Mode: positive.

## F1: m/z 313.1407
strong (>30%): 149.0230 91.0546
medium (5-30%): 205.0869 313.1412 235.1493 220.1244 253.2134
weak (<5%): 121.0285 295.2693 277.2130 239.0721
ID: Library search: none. Tentative formulas, best first: C17H22NaO4+ 0.14. Small ions: 91.0546 C7H7+. Commonly read as 91.0546 (benzyl or tropylium), though other structures fit. RT 116 s.

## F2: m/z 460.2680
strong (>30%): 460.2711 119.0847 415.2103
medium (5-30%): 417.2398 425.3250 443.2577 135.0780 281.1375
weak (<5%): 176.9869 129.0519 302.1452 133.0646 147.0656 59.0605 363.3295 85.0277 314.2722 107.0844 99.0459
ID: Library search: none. Formula: undetermined. Losses from the precursor: C2H7N to 415.2103. Small ions: 119.0847 C9H11+, 59.0605 C2H7N2+. RT 119 s.

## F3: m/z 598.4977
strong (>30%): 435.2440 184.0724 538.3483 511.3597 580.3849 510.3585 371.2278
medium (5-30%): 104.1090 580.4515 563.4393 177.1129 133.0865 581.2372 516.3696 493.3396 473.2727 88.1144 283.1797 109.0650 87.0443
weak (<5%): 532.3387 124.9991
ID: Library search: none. Formula: undetermined. Small ions: 133.0865 C6H13O3+, 109.0650 C7H9O+, 87.0443 C4H7O2+. Commonly read as 133.0865 (polyethylene glycol unit), though other structures fit. RT 120 s.

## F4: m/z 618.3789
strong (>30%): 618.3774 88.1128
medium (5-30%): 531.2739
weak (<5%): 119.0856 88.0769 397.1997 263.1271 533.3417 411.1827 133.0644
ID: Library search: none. Tentative formulas, best first: C38H52NO6+ 0.34. Small ions: 119.0856 C9H11+, 88.1128 C5H14N+. RT 123 s.

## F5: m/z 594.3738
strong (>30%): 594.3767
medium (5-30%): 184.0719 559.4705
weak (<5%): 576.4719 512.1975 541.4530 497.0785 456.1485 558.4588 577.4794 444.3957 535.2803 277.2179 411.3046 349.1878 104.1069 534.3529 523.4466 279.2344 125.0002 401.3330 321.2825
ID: C29H57NO9P+; most likely C29H56NO9P as [M+H]+. No structure assigned. This scan alone may not settle the call. (p = 0.70). RT 125 s.

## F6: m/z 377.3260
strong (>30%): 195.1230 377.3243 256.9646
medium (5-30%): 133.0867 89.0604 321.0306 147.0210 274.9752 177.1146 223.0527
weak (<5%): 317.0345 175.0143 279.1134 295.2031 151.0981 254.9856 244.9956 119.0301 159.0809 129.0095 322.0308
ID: C21H45O5+; most likely C21H44O5 as [M+H]+. No structure assigned. Likely class: Organooxygen compounds. (p = 0.82). RT 127 s.
Ranked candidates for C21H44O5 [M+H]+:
- 2-[2-[2-(2-tridecoxyethoxy)ethoxy]ethoxy]ethanol, CCCCCCCCCCCCCOCCOCCOCCOCCO (0.27)
- none of these (0.73)

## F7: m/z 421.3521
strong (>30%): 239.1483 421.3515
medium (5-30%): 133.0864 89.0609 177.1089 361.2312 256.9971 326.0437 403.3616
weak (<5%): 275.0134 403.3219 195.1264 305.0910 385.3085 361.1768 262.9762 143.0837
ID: Tentative composition C23H49O6+. Another ion of the same compound would help confirm this. (p = 0.60). RT 127 s.

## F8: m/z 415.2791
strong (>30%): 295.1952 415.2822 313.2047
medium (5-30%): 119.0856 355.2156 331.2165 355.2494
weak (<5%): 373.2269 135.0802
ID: Tentative composition C21H44KO5+. Another ion of the same compound would help confirm this. Much of the strong signal is not assigned to this ion. RT 129 s.

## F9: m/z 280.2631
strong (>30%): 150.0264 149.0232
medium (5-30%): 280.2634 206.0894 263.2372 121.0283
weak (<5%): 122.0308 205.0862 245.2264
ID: Tentative composition C18H34NO+. The call may need more than this one scan. Much of the strong signal is not assigned to this ion. RT 131 s.

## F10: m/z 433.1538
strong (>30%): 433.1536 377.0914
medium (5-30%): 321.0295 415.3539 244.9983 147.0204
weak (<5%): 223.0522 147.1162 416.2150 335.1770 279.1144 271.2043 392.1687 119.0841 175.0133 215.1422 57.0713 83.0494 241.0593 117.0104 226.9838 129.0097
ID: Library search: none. Formula: undetermined. Losses from the precursor: C4H8 to 377.0914. Small ions: 147.1162 C11H15+. RT 132 s.

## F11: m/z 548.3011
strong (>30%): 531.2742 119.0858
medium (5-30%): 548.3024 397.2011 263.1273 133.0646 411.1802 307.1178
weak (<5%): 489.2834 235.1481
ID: C33H42NO6+; most likely C33H38O6 as [M+NH4]+. No structure assigned. (p = 0.90). RT 133 s.

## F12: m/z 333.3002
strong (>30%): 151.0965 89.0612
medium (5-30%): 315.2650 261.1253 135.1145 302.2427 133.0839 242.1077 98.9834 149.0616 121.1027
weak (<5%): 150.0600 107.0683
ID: C19H41O4+; most likely C19H40O4 as [M+H]+. No structure assigned. This scan alone may not settle the call. (p = 0.80). RT 134 s.
Ranked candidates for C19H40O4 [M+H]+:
- 2-[2-(2-tridecoxyethoxy)ethoxy]ethanol, CCCCCCCCCCCCCOCCOCCOCCO (0.28)
- 2-[2-(2-tridecan-6-yloxyethoxy)ethoxy]ethanol, CCCCCCCC(CCCCC)OCCOCCOCCO (0.03)
- none of these (0.69)

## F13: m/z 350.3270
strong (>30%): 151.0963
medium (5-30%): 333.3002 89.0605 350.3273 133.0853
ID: [M+NH4]+ of C19H40O4; a weak lead is 2-[2-(2-tridecoxyethoxy)ethoxy]ethanol, CCCCCCCCCCCCCOCCOCCOCCO or something close to it. Likely class: Organooxygen compounds. (p = 0.51). RT 135 s.
Ranked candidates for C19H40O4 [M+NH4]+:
- 2-[2-(2-tridecoxyethoxy)ethoxy]ethanol, CCCCCCCCCCCCCOCCOCCOCCO (0.51)
- none of these (0.49)

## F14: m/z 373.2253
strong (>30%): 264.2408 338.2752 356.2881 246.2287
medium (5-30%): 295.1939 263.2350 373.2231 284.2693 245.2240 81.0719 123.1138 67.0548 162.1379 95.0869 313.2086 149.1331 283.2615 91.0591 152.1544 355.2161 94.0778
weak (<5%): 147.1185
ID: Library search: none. Formula: undetermined. Small ions: 149.1331 C11H17+, 67.0548 C5H7+. RT 135 s.

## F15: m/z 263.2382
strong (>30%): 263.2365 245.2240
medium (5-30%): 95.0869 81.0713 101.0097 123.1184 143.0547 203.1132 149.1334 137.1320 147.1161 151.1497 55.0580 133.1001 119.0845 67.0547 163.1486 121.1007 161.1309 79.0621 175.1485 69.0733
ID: The ion is C18H31O+. This scan alone may not settle the call. RT 136 s.

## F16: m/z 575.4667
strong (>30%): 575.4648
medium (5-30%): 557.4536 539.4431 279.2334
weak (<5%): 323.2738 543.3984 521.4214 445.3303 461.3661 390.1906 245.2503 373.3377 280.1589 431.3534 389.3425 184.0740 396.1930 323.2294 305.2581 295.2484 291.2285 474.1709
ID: Tentative composition C36H63O5+. (p = 0.80). RT 138 s.

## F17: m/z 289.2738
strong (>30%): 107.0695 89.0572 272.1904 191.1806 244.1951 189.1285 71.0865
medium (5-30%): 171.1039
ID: Main product ions: 107.0695 C4H11O3+, 71.0865 C5H11+. Tentative composition C17H37O3+. RT 139 s.

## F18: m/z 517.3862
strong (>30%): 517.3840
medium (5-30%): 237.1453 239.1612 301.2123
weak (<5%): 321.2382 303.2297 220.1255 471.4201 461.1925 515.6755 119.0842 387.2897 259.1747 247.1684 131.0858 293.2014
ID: Assigned ions: 321.2382 C18H34NaO3+, 301.2123 C18H30NaO2+, 239.1612 C12H24NaO3+, 237.1453 C12H22NaO3+. Tentative composition C30H54NaO5+. (p = 0.57). RT 142 s.

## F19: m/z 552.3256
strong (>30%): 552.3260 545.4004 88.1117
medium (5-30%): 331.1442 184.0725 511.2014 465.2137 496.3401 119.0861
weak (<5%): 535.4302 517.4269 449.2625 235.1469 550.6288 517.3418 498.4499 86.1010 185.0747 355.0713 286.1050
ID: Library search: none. Formula: undetermined. Small ions: 119.0861 C9H11+, 88.1117 C5H14N+. RT 143 s.

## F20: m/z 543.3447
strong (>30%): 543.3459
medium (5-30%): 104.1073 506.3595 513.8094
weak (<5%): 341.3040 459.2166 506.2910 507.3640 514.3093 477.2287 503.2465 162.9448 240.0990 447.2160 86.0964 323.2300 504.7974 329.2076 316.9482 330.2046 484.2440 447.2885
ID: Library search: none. Formula: undetermined. Small ions: 104.1073 C5H14NO+, 86.0964 C5H12N+. Commonly read as 104.1073 (choline), though other structures fit. RT 145 s.

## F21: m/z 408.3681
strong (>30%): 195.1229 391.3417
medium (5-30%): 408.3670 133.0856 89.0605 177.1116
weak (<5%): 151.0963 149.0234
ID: Peaks explained: 391.3417 C22H47O5+, 195.1229 C8H19O5+. [M+NH4]+ of C22H46O5; a weak lead is 2-[2-[2-(2-tetradecoxyethoxy)ethoxy]ethoxy]ethanol, CCCCCCCCCCCCCCOCCOCCOCCOCCO or something close to it. Likely class: Organooxygen compounds. (p = 0.51). RT 157 s.
Ranked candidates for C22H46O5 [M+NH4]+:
- 2-[2-[2-(2-tetradecoxyethoxy)ethoxy]ethoxy]ethanol, CCCCCCCCCCCCCCOCCOCCOCCOCCO (0.51)
- none of these (0.49)

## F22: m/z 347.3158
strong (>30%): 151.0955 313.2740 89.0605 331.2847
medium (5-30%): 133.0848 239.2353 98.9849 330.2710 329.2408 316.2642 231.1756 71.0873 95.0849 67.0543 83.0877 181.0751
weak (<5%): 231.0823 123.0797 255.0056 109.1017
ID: [M+H]+ of C20H42O4; a weak lead is 2-[2-(2-tetradecoxyethoxy)ethoxy]ethanol, CCCCCCCCCCCCCCOCCOCCOCCO or something close to it. Likely class: Organooxygen compounds. (p = 0.50). RT 163 s.
Ranked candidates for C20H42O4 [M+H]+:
- 2-[2-(2-tetradecoxyethoxy)ethoxy]ethanol, CCCCCCCCCCCCCCOCCOCCOCCO (0.40)
- 2-[2-(2-tetradecan-5-yloxyethoxy)ethoxy]ethanol, CCCCCCCCCC(CCCC)OCCOCCOCCO (0.03)
- none of these (0.57)

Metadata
Preparation in this study: Serum lipid extraction.
Run type: pooled QC
Method: LC-QTOF positive mode
Study: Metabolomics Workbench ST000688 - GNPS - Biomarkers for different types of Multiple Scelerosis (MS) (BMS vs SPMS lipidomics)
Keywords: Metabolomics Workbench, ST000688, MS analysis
